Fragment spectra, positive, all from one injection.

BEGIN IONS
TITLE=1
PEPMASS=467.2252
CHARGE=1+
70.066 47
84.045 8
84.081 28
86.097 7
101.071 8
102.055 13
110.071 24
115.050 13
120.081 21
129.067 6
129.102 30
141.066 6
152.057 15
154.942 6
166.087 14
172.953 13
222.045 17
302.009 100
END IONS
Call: By mass alone: 141.066 C6H9N2O2+, 129.102 C6H13N2O+, 120.081 C8H10N+, 115.050 C4H7N2O2+, 110.071 C5H8N3+, 102.055 C4H8NO2+, 101.071 C4H9N2O+, 86.097 C5H12N+, 84.081 C5H10N+, 84.045 C4H6NO+, 70.066 C4H8N+. Possible markers: 120.081 (phenylalanine immonium), 110.071 (histidine immonium), 84.081 (lysine or pipecolate immonium). Formula: undetermined. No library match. RT 28 s.

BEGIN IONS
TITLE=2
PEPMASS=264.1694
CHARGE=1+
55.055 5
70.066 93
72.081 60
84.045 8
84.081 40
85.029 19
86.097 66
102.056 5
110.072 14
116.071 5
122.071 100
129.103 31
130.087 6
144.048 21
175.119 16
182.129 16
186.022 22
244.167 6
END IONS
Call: By mass alone: 130.087 C6H12NO2+, 129.103 C6H13N2O+, 122.071 C6H8N3+, 86.097 C5H12N+, 85.029 C4H5O2+, 84.081 C5H10N+, 84.045 C4H6NO+, 72.081 C4H10N+, 70.066 C4H8N+. Possible markers: 86.097 (leucine or isoleucine immonium), 84.081 (lysine or pipecolate immonium), 70.066 (proline immonium). Tentative formulas, best first: C14H22N3O2+, score 0.09. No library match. RT 37 s.

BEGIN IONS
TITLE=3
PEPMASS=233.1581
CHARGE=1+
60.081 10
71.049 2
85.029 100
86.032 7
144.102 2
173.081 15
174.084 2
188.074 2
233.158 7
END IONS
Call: Ion formula C11H22NO4+; adduct and structure open. The selected precursor is its M+1 isotope peak. Confidence 0.98. RT 38 s.
